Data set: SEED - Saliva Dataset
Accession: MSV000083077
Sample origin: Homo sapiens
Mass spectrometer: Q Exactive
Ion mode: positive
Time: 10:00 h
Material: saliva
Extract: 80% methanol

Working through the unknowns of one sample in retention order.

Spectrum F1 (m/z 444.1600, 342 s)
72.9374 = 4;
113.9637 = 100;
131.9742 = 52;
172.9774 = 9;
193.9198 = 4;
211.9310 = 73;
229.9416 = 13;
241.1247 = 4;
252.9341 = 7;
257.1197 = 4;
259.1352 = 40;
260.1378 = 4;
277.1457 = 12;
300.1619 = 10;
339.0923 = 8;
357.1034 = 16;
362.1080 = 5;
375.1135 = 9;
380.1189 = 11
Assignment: Reads as iron adduct ion (FeC18H34N3O4S+).

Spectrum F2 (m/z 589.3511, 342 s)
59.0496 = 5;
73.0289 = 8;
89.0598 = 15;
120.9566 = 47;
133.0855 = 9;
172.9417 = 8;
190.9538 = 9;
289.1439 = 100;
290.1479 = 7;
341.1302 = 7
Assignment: Fragments with one fitting formula: 89.0598 C4H9O2+, 73.0289 C3H5O2+, 59.0496 C3H7O+.

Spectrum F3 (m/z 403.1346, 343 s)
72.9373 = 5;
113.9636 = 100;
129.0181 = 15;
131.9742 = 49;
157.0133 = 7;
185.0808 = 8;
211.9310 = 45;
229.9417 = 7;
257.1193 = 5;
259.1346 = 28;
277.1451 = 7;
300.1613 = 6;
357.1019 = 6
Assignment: Reads as iron adduct ion (FeC16H31N2O4S+).

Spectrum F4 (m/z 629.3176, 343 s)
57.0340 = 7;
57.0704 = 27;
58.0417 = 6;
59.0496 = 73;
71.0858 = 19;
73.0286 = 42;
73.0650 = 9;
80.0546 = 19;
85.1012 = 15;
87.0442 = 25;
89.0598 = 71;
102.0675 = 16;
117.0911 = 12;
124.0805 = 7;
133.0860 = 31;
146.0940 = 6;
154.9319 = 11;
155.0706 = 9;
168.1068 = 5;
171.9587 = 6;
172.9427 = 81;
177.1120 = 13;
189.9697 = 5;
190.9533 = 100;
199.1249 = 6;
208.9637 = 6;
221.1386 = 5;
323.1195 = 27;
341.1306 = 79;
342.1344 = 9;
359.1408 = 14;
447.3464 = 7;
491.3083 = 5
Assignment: Fragments with one fitting formula: 155.0706 C8H11O3+, 117.0911 C6H13O2+, 89.0598 C4H9O2+, 87.0442 C4H7O2+, 85.1012 C6H13+, 73.0650 C4H9O+, 73.0286 C3H5O2+, 71.0858 C5H11+, 59.0496 C3H7O+, 57.0704 C4H9+, 57.0340 C3H5O+.

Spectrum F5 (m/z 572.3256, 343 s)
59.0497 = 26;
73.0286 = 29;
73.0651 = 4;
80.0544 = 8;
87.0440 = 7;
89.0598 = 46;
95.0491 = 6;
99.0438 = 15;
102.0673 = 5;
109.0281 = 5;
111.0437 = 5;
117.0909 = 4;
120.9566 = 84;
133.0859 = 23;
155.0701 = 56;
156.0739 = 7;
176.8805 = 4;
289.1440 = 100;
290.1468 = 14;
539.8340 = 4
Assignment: Fragments with one fitting formula: 89.0598 C4H9O2+, 87.0440 C4H7O2+, 73.0286 C3H5O2+, 59.0497 C3H7O+.

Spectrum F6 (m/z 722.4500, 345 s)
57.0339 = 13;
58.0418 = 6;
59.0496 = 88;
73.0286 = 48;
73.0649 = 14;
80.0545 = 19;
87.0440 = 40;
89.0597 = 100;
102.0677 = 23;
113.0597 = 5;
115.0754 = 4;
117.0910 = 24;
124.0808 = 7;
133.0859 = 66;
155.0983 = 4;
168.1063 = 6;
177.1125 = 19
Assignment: Fragments with one fitting formula: 89.0597 C4H9O2+, 87.0440 C4H7O2+, 73.0649 C4H9O+, 73.0286 C3H5O2+, 59.0496 C3H7O+, 57.0339 C3H5O+.

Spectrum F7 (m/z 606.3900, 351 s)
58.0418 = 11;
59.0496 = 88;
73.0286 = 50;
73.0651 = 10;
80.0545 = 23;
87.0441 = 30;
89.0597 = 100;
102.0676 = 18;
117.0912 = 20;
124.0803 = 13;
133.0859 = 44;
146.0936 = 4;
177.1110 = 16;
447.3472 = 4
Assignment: Fragments with one fitting formula: 117.0912 C6H13O2+, 89.0597 C4H9O2+, 87.0441 C4H7O2+, 73.0651 C4H9O+, 73.0286 C3H5O2+, 59.0496 C3H7O+.

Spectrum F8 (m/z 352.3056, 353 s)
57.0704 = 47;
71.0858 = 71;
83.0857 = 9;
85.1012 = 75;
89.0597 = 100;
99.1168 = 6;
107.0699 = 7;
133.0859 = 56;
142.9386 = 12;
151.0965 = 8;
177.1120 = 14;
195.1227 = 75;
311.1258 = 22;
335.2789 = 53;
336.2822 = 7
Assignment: [M+NH4]+ of C18H38O5; a weak lead is 2-[2-[2-(2-decoxyethoxy)ethoxy]ethoxy]ethanol, CCCCCCCCCCOCCOCCOCCOCCO or something close to it. Likely class: Organooxygen compounds.
Fragment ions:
  57.0704 C4H9+
  71.0858 C5H11+
  83.0857 C6H11+
  85.1012 C6H13+
  99.1168 C7H15+
  107.0699 C4H11O3+
  151.0965 C6H15O4+
  195.1227 C8H19O5+ (loss of C10H23N)
  335.2789 C18H39O5+ (loss of NH3)
Ranked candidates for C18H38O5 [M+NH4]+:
  2-[2-[2-(2-decoxyethoxy)ethoxy]ethoxy]ethanol, CCCCCCCCCCOCCOCCOCCOCCO (0.57)
  2-[2-[2-[2-(8-methylnonoxy)ethoxy]ethoxy]ethoxy]ethanol, CC(C)CCCCCCCOCCOCCOCCOCCO (0.08)
  not listed (0.35)
